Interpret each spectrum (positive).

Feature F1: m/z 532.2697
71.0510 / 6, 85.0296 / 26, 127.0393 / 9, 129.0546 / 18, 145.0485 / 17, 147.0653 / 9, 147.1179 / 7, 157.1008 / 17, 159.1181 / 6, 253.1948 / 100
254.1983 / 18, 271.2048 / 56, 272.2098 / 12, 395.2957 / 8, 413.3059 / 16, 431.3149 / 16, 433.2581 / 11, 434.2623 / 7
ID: Small ions: 147.0653 C6H11O4+, 129.0546 C6H9O3+, 127.0393 C6H7O3+. No confident formula. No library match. RT 4.9 min.

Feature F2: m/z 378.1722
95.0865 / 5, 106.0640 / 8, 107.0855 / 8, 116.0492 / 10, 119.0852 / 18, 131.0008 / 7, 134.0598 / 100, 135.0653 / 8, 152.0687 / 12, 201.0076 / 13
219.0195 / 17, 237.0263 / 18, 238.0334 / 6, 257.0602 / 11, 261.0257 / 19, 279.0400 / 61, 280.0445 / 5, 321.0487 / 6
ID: Small ions: 119.0852 C9H11+, 116.0492 C8H6N+, 107.0855 C8H11+. No confident formula. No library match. RT 5.6 min.

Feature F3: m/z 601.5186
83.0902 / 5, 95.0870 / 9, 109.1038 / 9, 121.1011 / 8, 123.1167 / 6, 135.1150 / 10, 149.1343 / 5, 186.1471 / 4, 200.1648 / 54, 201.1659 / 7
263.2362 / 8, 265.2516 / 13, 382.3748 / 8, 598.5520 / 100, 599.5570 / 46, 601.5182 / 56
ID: Small ions: 123.1167 C9H15+, 121.1011 C9H13+. No confident formula. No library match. RT 8.9 min.

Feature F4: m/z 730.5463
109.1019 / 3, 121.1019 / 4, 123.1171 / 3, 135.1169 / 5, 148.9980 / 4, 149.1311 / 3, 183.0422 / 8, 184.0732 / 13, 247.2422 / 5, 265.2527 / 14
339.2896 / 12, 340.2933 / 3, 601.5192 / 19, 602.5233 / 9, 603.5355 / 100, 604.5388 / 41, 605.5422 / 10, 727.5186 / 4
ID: Tentatively CCCCCC=CCC=CCCCCCCCC(=O)OC(COC(=O)CCCCCCCCCCCCCCCCC)COP(=O)(O)OCC or a related isomer (C41H77O8P, [M+H]+). The selected precursor is its M+1 isotope peak. RT 10.1 min.

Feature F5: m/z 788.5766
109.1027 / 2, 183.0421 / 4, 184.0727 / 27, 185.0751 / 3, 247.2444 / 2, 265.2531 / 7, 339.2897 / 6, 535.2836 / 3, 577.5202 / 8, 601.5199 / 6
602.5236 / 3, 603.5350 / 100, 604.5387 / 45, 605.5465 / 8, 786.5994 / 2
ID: Ion C43H83NO9P+, likely [M+H]+ of C43H82NO9P; structure open. RT 10.9 min.
Fragment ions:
184.0727: C5H15NO4P+
265.2531: C18H33O+
339.2897: C21H39O3+
577.5202: C37H69O4+
601.5199: C39H69O4+ loss of C4H14NO5P
603.5350: C39H71O4+ loss of C4H12NO5P
Candidates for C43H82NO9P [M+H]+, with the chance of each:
CCCCCCCCC=CCCCCCCCC(=O)OCC(COP(=O)(O)OCCNCCO)OC(=O)CCCCCCCC=CCCCCCCCC (in silico) 0.15
not listed 0.85

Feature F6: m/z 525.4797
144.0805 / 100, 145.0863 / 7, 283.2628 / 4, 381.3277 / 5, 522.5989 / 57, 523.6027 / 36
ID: Tentatively N-Pentacosanoyltryptamine, CCCCCCCCCCCCCCCCCCCCCCCCC(=O)NCCc1c[nH]c2ccccc12 or a related isomer (C35H60N2O, [M+H]+). RT 11.5 min.
Fragment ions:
144.0805: C10H10N+
381.3277: C26H41N2+ loss of C9H20O
Candidates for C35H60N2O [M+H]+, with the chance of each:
N-Pentacosanoyltryptamine, CCCCCCCCCCCCCCCCCCCCCCCCC(=O)NCCc1c[nH]c2ccccc12 0.63
not listed 0.37

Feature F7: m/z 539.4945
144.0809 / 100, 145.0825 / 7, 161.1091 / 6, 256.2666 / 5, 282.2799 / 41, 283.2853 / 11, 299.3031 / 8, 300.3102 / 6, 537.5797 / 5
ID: Tentatively N-Cerotoyltryptamine, CCCCCCCCCCCCCCCCCCCCCCCCCC(=O)NCCc1c[nH]c2ccccc12 or a related isomer (C36H62N2O, [M+H]+). Class: Indoles and derivatives. RT 11.8 min.
Fragment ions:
144.0809: C10H10N+
282.2799: C18H36NO+
Candidates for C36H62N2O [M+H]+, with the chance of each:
N-Cerotoyltryptamine, CCCCCCCCCCCCCCCCCCCCCCCCCC(=O)NCCc1c[nH]c2ccccc12 0.55
not listed 0.45

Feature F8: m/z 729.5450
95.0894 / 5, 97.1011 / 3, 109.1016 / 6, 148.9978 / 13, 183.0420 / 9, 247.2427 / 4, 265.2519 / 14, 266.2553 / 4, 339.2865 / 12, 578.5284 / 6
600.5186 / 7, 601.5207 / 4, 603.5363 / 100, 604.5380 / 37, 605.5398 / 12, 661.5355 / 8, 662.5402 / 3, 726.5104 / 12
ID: Tentatively CCCCCCCCC=CCCCCCCCC(=O)OCC(COP(=O)(O)OCC)OC(=O)CCCCCCCC=CCCCCCCCC or a related isomer (C41H77O8P, [M+H]+). Class: Glycerophospholipids. RT 12.5 min.
Fragment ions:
109.1016: C8H13+
183.0420: C5H12O5P+
601.5207: C39H69O4+ loss of C2H9O4P
603.5363: C39H71O4+ loss of C2H7O4P
Candidates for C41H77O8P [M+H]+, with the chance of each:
CCCCCCCCC=CCCCCCCCC(=O)OCC(COP(=O)(O)OCC)OC(=O)CCCCCCCC=CCCCCCCCC 0.64
CCCCCCCCC=CCCCCCCCC(=O)OCC(COP(=O)(OC)OC)OC(=O)CCCCCCCC=CCCCCCCCC 0.07
CCCCCCCC=CCCCCCCCC(=O)OCC(COP(=O)(O)OCC)OC(=O)CCCCCCCC=CCCCCCCCCC 0.05
not listed 0.24

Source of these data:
Source given for the study: food metagenome
MS platform: maXis
Preparation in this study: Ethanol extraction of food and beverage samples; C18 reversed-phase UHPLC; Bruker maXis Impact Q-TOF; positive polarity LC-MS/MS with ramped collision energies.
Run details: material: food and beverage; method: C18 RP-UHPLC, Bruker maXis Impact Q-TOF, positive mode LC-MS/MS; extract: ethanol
Title: Global Foodomics dataset 3500
